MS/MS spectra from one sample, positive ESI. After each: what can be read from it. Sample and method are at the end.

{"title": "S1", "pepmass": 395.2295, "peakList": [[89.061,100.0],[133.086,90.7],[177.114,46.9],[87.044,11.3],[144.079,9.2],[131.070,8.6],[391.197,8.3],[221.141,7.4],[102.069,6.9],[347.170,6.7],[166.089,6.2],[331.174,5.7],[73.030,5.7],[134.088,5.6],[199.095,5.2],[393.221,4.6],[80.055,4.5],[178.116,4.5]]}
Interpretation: Likely magnesium adduct ion: MgC18H33N3O5+. Estimated probability 0.52. Retention time: 4.2 min.

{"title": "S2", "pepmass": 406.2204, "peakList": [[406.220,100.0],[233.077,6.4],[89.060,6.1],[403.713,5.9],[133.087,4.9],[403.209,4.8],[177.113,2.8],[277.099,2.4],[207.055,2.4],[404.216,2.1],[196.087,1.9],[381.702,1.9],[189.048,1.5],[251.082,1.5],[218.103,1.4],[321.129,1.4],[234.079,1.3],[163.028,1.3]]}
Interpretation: Best ion formula, uncertain: C22H32NO6+. Another ion of the same compound would help confirm this. Retention time: 4.2 min.

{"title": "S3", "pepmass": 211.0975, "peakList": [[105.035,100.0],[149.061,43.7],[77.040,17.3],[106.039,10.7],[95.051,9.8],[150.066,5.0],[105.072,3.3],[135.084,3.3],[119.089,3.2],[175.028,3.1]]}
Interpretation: [M+H]+ of C11H14O4, probably 2-(2-Hydroxyethoxy)ethyl benzoate, O=C(OCCOCCO)c1ccccc1. Estimated probability 0.74. Retention time: 4.2 min.
Peak formulas, by exact mass: 149.061: C9H9O2+ loss of C2H6O2; 105.035: C7H5O+ benzoyl; 95.051: C6H7O+ loss of C5H8O3; 77.040: C6H5+ phenyl
Ranked candidates for C11H14O4 [M+H]+: 74% 2-(2-Hydroxyethoxy)ethyl benzoate, O=C(OCCOCCO)c1ccccc1; 26% none of these

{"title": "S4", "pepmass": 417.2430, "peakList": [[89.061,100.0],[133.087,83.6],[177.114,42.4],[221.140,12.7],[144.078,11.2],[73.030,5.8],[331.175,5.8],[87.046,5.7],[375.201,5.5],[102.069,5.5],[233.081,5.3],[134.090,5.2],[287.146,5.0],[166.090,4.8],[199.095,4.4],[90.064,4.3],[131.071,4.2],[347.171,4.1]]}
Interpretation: Likely magnesium adduct ion: MgC13H37N4O9+. Estimated probability 0.59. Retention time: 4.2 min.

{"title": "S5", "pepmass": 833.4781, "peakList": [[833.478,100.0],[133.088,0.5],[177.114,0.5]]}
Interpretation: [M+Na]+ of C36H74O19; best candidate, uncertain: OCCOCCOCCOCCOCCOCCOCCOCCOCCOCCOCCOCCOCCOCCOCCOCCOCCOCCO. Another ion of the same compound would help confirm this. Estimated probability 0.56. Retention time: 4.2 min.
Peak formulas, by exact mass: 833.478: precursor; 177.114: C8H17O4+; 133.088: C6H13O3+

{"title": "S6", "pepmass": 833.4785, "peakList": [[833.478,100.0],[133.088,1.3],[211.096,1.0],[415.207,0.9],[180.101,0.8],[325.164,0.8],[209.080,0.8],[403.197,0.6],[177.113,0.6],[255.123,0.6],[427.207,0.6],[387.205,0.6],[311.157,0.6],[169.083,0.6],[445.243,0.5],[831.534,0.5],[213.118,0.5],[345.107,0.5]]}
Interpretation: [M+Na]+ of C36H74O19; best candidate, uncertain: OCCOCCOCCOCCOCCOCCOCCOCCOCCOCCOCCOCCOCCOCCOCCOCCOCCOCCO. Another ion of the same compound would help confirm this. Estimated probability 0.51. Retention time: 4.3 min.
Peak formulas, by exact mass: 833.478: precursor; 387.205: C19H31O8+; 345.107: C11H21O12+; 177.113: C8H17O4+; 169.083: C7H14NaO3+; 133.088: C6H13O3+

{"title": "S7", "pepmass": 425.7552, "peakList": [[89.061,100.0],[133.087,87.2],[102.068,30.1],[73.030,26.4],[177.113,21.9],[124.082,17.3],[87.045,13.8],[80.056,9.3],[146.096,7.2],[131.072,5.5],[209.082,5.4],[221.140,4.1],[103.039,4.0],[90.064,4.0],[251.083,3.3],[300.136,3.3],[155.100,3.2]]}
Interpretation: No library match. No formula scored well. By mass alone: 89.061 C4H9O2+, 87.045 C4H7O2+, 73.030 C3H5O2+. Retention time: 4.3 min.

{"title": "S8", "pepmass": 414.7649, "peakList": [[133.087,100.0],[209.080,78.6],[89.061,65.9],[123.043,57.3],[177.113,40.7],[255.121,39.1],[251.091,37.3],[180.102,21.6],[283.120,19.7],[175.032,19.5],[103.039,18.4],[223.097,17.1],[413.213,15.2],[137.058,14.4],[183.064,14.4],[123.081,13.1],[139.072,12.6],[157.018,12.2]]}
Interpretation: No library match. No formula scored well. By mass alone: 103.039 C4H7O3+, 89.061 C4H9O2+. Retention time: 4.3 min.

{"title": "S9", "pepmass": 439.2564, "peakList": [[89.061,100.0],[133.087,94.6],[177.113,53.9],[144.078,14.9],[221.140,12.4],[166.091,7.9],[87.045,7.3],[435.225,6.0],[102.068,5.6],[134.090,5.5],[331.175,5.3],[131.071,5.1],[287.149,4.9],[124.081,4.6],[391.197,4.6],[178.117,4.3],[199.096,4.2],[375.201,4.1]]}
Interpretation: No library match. No formula scored well. By mass alone: 89.061 C4H9O2+, 87.045 C4H7O2+. Retention time: 4.3 min.

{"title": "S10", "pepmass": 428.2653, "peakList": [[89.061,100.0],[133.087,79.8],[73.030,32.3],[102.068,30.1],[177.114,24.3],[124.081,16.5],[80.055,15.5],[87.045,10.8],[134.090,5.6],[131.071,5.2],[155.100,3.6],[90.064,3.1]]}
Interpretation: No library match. Formula candidates: C22H38NO7+ (score 0.43, explains 70%). By mass alone: 89.061 C4H9O2+, 87.045 C4H7O2+, 73.030 C3H5O2+. Retention time: 4.3 min.

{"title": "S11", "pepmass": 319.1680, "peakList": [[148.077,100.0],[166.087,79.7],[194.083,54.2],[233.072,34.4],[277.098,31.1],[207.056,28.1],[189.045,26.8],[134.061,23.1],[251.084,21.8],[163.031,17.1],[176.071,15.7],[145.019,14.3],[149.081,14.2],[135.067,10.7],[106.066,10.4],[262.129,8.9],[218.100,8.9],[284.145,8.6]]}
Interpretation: Ion C17H23N2O4+, likely [M+H]+ of C17H22N2O4; structure open. A better scan would help confirm this. Estimated probability 0.80. Retention time: 4.3 min.
Peak formulas, by exact mass: 194.083: C10H12NO3+ loss of C7H11NO; 176.071: C10H10NO2+ loss of C7H13NO2; 166.087: C9H12NO2+ loss of C8H11NO2; 148.077: C9H10NO+ loss of C8H13NO3; 134.061: C8H8NO+ loss of C9H15NO3; 106.066: C7H8N+

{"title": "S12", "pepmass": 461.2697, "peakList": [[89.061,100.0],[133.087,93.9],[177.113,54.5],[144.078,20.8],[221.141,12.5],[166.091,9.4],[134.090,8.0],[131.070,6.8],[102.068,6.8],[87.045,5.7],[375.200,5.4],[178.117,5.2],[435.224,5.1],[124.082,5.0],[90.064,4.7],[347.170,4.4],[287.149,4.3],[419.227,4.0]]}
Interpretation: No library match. No formula scored well. By mass alone: 89.061 C4H9O2+, 87.045 C4H7O2+. Retention time: 4.3 min.

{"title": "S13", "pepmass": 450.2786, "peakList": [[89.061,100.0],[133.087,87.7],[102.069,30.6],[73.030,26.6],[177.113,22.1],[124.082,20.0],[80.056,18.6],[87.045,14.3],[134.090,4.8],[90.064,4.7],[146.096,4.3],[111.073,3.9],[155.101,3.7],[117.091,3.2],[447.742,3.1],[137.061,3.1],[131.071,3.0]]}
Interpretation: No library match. No formula scored well. By mass alone: 89.061 C4H9O2+, 87.045 C4H7O2+, 73.030 C3H5O2+. Retention time: 4.3 min.

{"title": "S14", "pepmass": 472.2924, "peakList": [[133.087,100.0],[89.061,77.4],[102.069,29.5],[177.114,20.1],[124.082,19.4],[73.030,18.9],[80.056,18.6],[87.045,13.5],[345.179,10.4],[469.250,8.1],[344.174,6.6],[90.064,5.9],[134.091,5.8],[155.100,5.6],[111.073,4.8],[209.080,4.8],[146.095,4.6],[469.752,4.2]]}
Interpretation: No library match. Formula candidates: C24H42NO8+ (score 0.38, explains 69%). By mass alone: 89.061 C4H9O2+, 87.045 C4H7O2+, 73.030 C3H5O2+. Retention time: 4.4 min.

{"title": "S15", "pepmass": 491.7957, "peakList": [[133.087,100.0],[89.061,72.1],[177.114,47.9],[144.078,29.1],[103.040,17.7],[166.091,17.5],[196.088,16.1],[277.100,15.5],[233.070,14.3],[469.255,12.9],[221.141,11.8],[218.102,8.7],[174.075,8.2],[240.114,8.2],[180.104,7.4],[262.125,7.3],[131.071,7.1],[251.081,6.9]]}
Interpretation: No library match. No formula scored well. By mass alone: 89.061 C4H9O2+. Retention time: 4.4 min.

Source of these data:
Organism or sample type: Homo sapiens
Acquired on: maXis
Material: feces (swab extract)
Extract: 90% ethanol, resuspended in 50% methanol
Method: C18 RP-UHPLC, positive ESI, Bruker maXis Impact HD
Project: feeding study
Tags: human, fecal, swab wash test
